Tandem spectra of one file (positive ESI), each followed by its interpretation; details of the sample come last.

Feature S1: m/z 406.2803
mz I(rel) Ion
93.0700 42.3 C7H9+
97.1012 21.7 C7H13+
107.0856 19.6 C8H11+
121.0648 16.6 C8H9O+
125.0962 33.3 C8H13O+
135.0805 20.1 C9H11O+
153.0911 15.8 C9H13O2+
157.0416 58.1
195.1016 13.3 C11H15O3+
203.1278 34.8 C10H19O4+
271.1694 16.4
289.1800 31.2 C18H25O3+
303.1956 45.6 C19H27O3+
339.1724 100.0
-> Ion C20H40NO7+, likely [M+NH4]+ of C20H36O7; structure open. A better scan would help confirm this. Eluted at 10.5 min.

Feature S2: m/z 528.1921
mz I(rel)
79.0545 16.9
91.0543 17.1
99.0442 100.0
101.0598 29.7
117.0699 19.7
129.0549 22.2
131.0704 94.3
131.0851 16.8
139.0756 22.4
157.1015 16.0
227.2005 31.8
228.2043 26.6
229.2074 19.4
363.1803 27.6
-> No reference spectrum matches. Formula: undetermined. Fragments with one fitting formula: 157.1015 C12H13+, 139.0756 C8H11O2+, 131.0704 C6H11O3+, 129.0549 C6H9O3+, 117.0699 C9H9+, 101.0598 C5H9O2+, 99.0442 C5H7O2+, 91.0543 C7H7+, 79.0545 C6H7+. Commonly read as 91.0543 (benzyl or tropylium), though other structures fit. Eluted at 10.5 min.

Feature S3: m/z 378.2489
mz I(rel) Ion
79.0545 53.7 C6H7+
80.0579 21.9
81.0701 38.8 C6H9+
93.0700 89.0 C7H9+
94.0734 33.1
95.0856 22.6 C7H11+
107.0857 50.0 C8H11+
108.0889 24.1
109.1014 17.7 C8H13+
129.0184 100.0 C5H5O4+
135.1169 59.9 C10H15+
136.1203 39.1
143.0706 24.1 C7H11O3+
185.0811 61.6 C9H13O4+
-> Ion formula probably C18H36NO7+. Eluted at 10.5 min.

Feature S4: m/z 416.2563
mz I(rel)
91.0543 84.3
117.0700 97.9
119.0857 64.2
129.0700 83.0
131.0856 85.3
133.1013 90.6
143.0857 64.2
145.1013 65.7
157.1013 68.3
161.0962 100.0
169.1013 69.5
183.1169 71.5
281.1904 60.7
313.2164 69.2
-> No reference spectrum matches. Formula candidates: C21H39NO5P+, score 0.29. Fragments with one fitting formula: 169.1013 C13H13+, 157.1013 C12H13+, 145.1013 C11H13+, 143.0857 C11H11+, 133.1013 C10H13+, 131.0856 C10H11+, 129.0700 C10H9+, 119.0857 C9H11+, 117.0700 C9H9+, 91.0543 C7H7+. Commonly read as 91.0543 (benzyl or tropylium), though other structures fit. Eluted at 10.5 min.

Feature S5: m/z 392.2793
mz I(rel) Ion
79.0544 12.8 C6H7+
81.0703 14.0 C6H9+
93.0699 14.5 C7H9+
95.0856 13.0 C7H11+
105.0700 14.7 C8H9+
107.0855 15.6 C8H11+
109.1013 13.5 C8H13+
119.0857 13.3 C9H11+
147.1169 11.0 C11H15+
149.0235 100.0 C8H5O3+
150.0270 45.1
287.2006 9.8 C19H27O2+
315.1940 38.0
347.2153 24.4
-> Ion formula probably C23H38NO4+. Eluted at 10.5 min.

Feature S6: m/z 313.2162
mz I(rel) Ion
81.0702 33.8 C6H9+
91.0543 34.3 C7H7+
117.0700 32.4 C9H9+
129.0702 33.7 C10H9+
131.0856 39.2 C10H11+
133.1013 30.3 C10H13+
143.0859 37.7 C11H11+
157.1014 33.5 C12H13+
163.0391 30.6
169.1013 34.1 C13H13+
171.1169 36.9 C13H15+
263.1785 40.7
281.1885 51.1
313.2168 100.0 C21H29O2+ precursor
-> The ion is C21H29O2+. Eluted at 10.5 min.

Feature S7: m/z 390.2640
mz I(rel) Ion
81.0701 19.9 C6H9+
93.0700 22.0 C7H9+
101.0599 18.0 C5H9O2+
107.0858 18.7 C8H11+
109.1013 23.8 C8H13+
135.1169 28.2 C10H15+
137.0598 16.3 C8H9O2+
163.0392 45.1 C9H7O3+
181.0498 46.1 C9H9O4+
199.0600 15.7
213.0756 25.7
295.1694 18.6 C20H23O2+ (loss of C3H13NO2)
313.1803 51.3 C20H25O3+ (loss of C3H11NO)
345.2065 100.0 C21H29O4+ (loss of C2H7N)
-> Ion formula probably C23H36NO4+. Eluted at 10.6 min.

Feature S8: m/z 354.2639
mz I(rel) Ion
93.0701 30.2 C7H9+
107.0855 44.7 C8H11+
109.1013 26.7 C8H13+
125.0961 56.5 C8H13O+
135.0804 29.4 C9H11O+
163.0756 53.6 C10H11O2+
164.0792 54.1
203.1277 42.5 C10H19O4+
204.1317 38.2
277.1803 40.4 C17H25O3+ (loss of C3H11NO)
290.1837 100.0
297.1310 25.0
305.2117 33.3 C19H29O3+ (loss of CH7NO)
322.2101 44.9
-> Ion C20H36NO4+, likely [M+NH4]+ of C20H32O4; structure open. Eluted at 10.6 min.

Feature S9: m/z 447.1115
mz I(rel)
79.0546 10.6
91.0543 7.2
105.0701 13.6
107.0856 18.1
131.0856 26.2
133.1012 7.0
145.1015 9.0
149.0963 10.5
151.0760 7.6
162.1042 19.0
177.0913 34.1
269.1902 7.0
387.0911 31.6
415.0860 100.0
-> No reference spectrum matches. Formula candidates: C22H23O8S+, score 0.76. Top candidate: [M+H]+ of C22H22O8S. Under C22H23O8S+: fragments: 415.0860 C21H19O7S+, 387.0911 C20H19O6S+, 177.0913 C11H13O2+, 151.0760 C9H11O2+, 149.0963 C10H13O+, 145.1015 C11H13+, 133.1012 C10H13+, 131.0856 C10H11+, 107.0856 C8H11+, 105.0701 C8H9+, 91.0543 C7H7+, 79.0546 C6H7+. Precursor loses CH4O to 415.0860, C2H4O2 to 387.0911. Eluted at 10.6 min.

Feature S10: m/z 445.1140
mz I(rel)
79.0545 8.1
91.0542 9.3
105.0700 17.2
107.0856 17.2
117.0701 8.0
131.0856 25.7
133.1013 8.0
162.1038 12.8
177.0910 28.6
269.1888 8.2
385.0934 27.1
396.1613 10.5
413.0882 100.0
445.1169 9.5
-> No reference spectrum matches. Formula candidates: C22H21O10+, score 0.78; C23H25O5S2+, score 0.11. Under C22H21O10+: fragments: 413.0882 C21H17O9+, 385.0934 C20H17O8+, 177.0910 C11H13O2+, 133.1013 C10H13+, 131.0856 C10H11+, 117.0701 C9H9+, 107.0856 C8H11+, 105.0700 C8H9+, 91.0542 C7H7+, 79.0545 C6H7+. Precursor loses CH4O to 413.0882, C2H4O2 to 385.0934. Eluted at 10.6 min.

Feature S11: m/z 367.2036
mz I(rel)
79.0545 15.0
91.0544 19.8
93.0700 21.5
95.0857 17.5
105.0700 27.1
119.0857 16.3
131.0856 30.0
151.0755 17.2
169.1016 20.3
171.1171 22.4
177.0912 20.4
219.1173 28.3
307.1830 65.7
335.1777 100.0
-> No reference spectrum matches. Formula candidates: C20H32O4P+, score 0.47. Precursor loses CH4O to 335.1777, C2H4O2 to 307.1830. Fragments with one fitting formula: 171.1171 C13H15+, 169.1016 C13H13+, 151.0755 C9H11O2+, 131.0856 C10H11+, 119.0857 C9H11+, 105.0700 C8H9+, 95.0857 C7H11+, 93.0700 C7H9+, 91.0544 C7H7+, 79.0545 C6H7+. Commonly read as 91.0544 (benzyl or tropylium), though other structures fit. Eluted at 10.6 min.

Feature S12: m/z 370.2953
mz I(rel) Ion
81.0702 31.2 C6H9+
89.0598 33.9
93.0700 40.2 C7H9+
95.0856 31.2 C7H11+
109.1013 37.4 C8H13+
121.0650 71.0 C8H9O+
133.0859 29.5
165.0910 57.4 C10H13O2+
171.1020 95.7 C9H15O3+
173.1325 30.0 C13H17+
189.1124 62.9 C9H17O4+
227.1280 100.0 C12H19O4+
249.1855 70.1
285.1625 41.5
-> Ion formula probably C21H40NO4+. Eluted at 10.6 min.

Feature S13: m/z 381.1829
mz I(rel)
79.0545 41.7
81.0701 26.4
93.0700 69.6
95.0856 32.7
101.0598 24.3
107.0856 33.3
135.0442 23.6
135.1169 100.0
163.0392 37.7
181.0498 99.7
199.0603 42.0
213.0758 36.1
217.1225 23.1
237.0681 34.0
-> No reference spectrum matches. Formula candidates: C20H30O5P+, score 0.28. Fragments with one fitting formula: 135.1169 C10H15+, 107.0856 C8H11+, 101.0598 C5H9O2+, 95.0856 C7H11+, 93.0700 C7H9+, 81.0701 C6H9+, 79.0545 C6H7+. Eluted at 10.6 min.

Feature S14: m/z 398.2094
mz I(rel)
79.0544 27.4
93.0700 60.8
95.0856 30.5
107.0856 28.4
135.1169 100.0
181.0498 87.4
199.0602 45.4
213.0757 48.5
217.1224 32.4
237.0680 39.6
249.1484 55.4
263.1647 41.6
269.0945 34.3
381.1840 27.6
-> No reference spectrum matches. Formula candidates: C20H33NO5P+, score 0.14. Precursor loses NH3 to 381.1840. Fragments with one fitting formula: 135.1169 C10H15+, 107.0856 C8H11+, 95.0856 C7H11+, 93.0700 C7H9+, 79.0544 C6H7+. Eluted at 10.6 min.

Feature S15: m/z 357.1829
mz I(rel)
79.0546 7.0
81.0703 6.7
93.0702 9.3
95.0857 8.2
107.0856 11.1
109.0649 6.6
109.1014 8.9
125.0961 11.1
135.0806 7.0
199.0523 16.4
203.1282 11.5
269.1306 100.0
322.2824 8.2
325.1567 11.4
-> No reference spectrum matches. Formula candidates: C18H30O5P+, score 0.59. Under C18H30O5P+: peaks explained: 325.1567 C17H26O4P+, 269.1306 C14H22O3P+, 199.0523 C9H12O3P+, 135.0806 C9H11O+, 125.0961 C8H13O+, 109.1014 C8H13+, 109.0649 C7H9O+, 107.0856 C8H11+, 95.0857 C7H11+, 93.0702 C7H9+, 81.0703 C6H9+, 79.0546 C6H7+. Precursor loses CH4O to 325.1567. Eluted at 10.6 min.

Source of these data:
Source given for the study: Ocean Environmental Samples
Acquired on: Q Exactive
Method: Q Exactive
Project: 220420 EcoHABMBARI0421 EnvMetabOrbi
Accession: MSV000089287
